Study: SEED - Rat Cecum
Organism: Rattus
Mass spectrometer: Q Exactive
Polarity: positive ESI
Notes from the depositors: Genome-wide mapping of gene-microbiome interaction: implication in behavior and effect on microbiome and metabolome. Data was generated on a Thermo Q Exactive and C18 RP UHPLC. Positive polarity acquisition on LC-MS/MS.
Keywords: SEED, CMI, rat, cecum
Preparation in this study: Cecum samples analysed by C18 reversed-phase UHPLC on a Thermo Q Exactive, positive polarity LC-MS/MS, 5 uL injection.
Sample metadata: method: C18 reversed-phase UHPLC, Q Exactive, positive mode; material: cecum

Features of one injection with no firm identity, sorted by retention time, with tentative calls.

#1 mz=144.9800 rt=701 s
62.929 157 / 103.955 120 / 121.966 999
Likely inorganic or metal-containing ion. This scan alone may not settle the call. Estimated probability 0.77.

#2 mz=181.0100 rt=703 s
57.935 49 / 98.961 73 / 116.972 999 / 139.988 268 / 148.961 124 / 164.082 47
Likely inorganic or metal-containing ion. Estimated probability 0.80.

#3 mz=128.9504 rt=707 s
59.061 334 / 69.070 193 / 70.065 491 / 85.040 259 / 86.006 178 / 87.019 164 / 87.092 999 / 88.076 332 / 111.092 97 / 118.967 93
Likely inorganic or metal-containing ion. This scan alone may not settle the call. Estimated probability 0.78.
